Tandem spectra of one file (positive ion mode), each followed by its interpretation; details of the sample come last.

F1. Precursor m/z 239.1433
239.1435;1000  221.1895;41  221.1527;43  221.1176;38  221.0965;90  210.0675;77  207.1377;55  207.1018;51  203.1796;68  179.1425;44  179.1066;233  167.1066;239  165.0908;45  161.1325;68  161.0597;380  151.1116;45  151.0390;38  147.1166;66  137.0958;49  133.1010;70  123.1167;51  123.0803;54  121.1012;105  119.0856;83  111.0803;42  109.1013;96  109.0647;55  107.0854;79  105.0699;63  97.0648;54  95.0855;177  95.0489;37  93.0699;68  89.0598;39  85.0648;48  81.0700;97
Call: Best ion formula, uncertain: C17H19O+. RT = 9.9 min

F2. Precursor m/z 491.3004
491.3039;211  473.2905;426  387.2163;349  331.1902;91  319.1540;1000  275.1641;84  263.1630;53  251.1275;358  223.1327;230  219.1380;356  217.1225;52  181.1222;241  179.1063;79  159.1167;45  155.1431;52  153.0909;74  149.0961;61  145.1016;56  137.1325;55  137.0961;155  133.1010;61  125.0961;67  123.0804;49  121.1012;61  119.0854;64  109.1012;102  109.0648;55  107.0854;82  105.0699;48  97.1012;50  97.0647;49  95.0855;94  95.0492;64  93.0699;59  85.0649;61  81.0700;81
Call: Best ion formula, uncertain: C28H43O7+. This scan alone may not settle the call. (p = 0.89). RT = 9.9 min.
Fragment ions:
m/z 81.0700 C6H9+
m/z 85.0649 C5H9O+
m/z 93.0699 C7H9+
m/z 95.0492 C6H7O+
m/z 95.0855 C7H11+
m/z 97.0647 C6H9O+
m/z 97.1012 C7H13+
m/z 105.0699 C8H9+
m/z 107.0854 C8H11+
m/z 109.0648 C7H9O+
m/z 109.1012 C8H13+
m/z 119.0854 C9H11+
m/z 121.1012 C9H13+
m/z 123.0804 C8H11O+
m/z 125.0961 C8H13O+
m/z 133.1010 C10H13+
m/z 137.0961 C9H13O+
m/z 137.1325 C10H17+
m/z 145.1016 C11H13+
m/z 149.0961 C10H13O+
m/z 153.0909 C9H13O2+
m/z 155.1431 C10H19O+
m/z 159.1167 C12H15+
m/z 179.1063 C11H15O2+
m/z 181.1222 C11H17O2+
m/z 217.1225 C14H17O2+
m/z 219.1380 C14H19O2+
m/z 223.1327 C13H19O3+
m/z 251.1275 C14H19O4+
m/z 275.1641 C17H23O3+
m/z 319.1540 C18H23O5+
m/z 331.1902 C20H27O4+
m/z 387.2163 C23H31O5+
m/z 473.2905 C28H41O6+ loss of H2O
m/z 491.3039 C28H43O7+ (precursor)

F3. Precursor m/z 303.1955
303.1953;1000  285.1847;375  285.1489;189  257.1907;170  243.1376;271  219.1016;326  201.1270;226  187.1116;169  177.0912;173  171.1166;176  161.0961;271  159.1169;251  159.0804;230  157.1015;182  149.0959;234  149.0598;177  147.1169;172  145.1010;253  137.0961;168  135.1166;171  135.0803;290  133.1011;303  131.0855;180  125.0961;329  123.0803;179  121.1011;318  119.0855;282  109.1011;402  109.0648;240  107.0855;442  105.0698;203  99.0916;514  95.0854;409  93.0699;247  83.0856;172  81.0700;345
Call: Composition C19H27O3+; not identified further. (p = 1.00). RT = 9.7 min.
Fragment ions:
m/z 81.0700 C6H9+
m/z 83.0856 C6H11+
m/z 93.0699 C7H9+
m/z 95.0854 C7H11+
m/z 105.0698 C8H9+
m/z 107.0855 C8H11+
m/z 109.0648 C7H9O+
m/z 109.1011 C8H13+
m/z 119.0855 C9H11+
m/z 121.1011 C9H13+
m/z 123.0803 C8H11O+
m/z 125.0961 C8H13O+
m/z 131.0855 C10H11+
m/z 133.1011 C10H13+
m/z 135.0803 C9H11O+
m/z 135.1166 C10H15+
m/z 137.0961 C9H13O+
m/z 145.1010 C11H13+
m/z 147.1169 C11H15+
m/z 149.0598 C9H9O2+
m/z 149.0959 C10H13O+
m/z 157.1015 C12H13+
m/z 159.0804 C11H11O+
m/z 159.1169 C12H15+
m/z 161.0961 C11H13O+
m/z 171.1166 C13H15+
m/z 177.0912 C11H13O2+
m/z 187.1116 C13H15O+
m/z 201.1270 C14H17O+
m/z 219.1016 C13H15O3+ loss of C6H12
m/z 243.1376 C16H19O2+ loss of C3H8O
m/z 257.1907 C18H25O+ loss of CH2O2
m/z 285.1847 C19H25O2+ loss of H2O
m/z 303.1953 C19H27O3+ (precursor)

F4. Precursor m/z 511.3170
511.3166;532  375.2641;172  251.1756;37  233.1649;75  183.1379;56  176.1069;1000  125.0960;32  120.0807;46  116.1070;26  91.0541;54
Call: Best ion formula, uncertain: C30H43N2O5+. (p = 0.74). RT = 9.4 min.
Fragment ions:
m/z 91.0541 C7H7+
m/z 120.0807 C8H10N+
m/z 176.1069 C11H14NO+
m/z 183.1379 C11H19O2+
m/z 233.1649 C14H21N2O+
m/z 375.2641 C22H35N2O3+
m/z 511.3166 C30H43N2O5+ (precursor)

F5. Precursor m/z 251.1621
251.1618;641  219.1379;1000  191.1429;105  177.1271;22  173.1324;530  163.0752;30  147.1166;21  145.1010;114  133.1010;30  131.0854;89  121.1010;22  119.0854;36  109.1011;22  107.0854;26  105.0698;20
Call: Composition C13H24NaO3+; not identified further. This ion alone may not settle the call. RT = 9.6 min

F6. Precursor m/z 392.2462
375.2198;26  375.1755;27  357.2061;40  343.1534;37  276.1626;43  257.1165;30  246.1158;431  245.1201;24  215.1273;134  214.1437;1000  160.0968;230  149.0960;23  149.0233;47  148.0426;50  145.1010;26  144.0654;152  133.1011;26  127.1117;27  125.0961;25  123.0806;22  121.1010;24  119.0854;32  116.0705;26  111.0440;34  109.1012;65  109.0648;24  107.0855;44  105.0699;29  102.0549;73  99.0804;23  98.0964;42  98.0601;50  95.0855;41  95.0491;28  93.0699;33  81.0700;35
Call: Best ion formula, uncertain: C19H38NO5S+. This ion alone may not settle the call. (p = 0.69). RT = 9.6 min.
Fragment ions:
m/z 95.0855 C7H11+
m/z 98.0601 C5H8NO+
m/z 98.0964 C6H12N+
m/z 102.0549 C4H8NO2+
m/z 107.0855 C8H11+
m/z 109.1012 C8H13+
m/z 144.0654 C6H10NO3+
m/z 148.0426 C5H10NO2S+
m/z 149.0233 C8H5O3+
m/z 160.0968 C7H14NO3+
m/z 214.1437 C11H20NO3+
m/z 215.1273 C11H19O4+
m/z 246.1158 C11H20NO3S+
m/z 276.1626 C13H26NO3S+

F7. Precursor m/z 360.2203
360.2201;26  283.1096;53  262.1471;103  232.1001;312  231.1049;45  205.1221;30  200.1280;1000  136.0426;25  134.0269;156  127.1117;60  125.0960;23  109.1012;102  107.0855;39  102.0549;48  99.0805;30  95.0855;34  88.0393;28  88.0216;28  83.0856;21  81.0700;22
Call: Best ion formula, uncertain: C18H34NO4S+. (p = 0.67). RT = 9.7 min.
Fragment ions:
m/z 102.0549 C4H8NO2+
m/z 109.1012 C8H13+
m/z 127.1117 C8H15O+
m/z 134.0269 C4H8NO2S+
m/z 200.1280 C10H18NO3+
m/z 231.1049 C11H19O3S+
m/z 232.1001 C10H18NO3S+
m/z 262.1471 C12H24NO3S+ loss of C6H10O
m/z 360.2201 C18H34NO4S+ (precursor)

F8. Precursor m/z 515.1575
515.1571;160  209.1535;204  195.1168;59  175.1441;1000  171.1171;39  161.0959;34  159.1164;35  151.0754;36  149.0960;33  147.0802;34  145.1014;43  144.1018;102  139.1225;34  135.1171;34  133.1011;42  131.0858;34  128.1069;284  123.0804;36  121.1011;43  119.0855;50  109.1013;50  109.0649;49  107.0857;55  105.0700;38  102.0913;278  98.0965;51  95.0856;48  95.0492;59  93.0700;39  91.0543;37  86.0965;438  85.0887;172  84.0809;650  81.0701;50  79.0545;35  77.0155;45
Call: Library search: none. Formula: undetermined. Small ions: 144.1018 C7H14NO2+, 128.1069 C7H14NO+, 119.0855 C9H11+, 107.0857 C8H11+, 102.0913 C5H12NO+, 98.0965 C6H12N+, 95.0492 C6H7O+, 86.0965 C5H12N+, 84.0809 C5H10N+. Commonly read as 86.0965 (leucine or isoleucine immonium), 84.0809 (lysine or pipecolate immonium), though other structures fit. RT = 9.7 min

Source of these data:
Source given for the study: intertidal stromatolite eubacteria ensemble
Acquired on: Q Exactive
Study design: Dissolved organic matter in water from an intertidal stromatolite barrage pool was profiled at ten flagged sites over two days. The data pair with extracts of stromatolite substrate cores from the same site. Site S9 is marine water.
Site: S9
Method: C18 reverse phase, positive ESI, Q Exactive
Setting: marine water
Material: pool water (dissolved organic matter)
Data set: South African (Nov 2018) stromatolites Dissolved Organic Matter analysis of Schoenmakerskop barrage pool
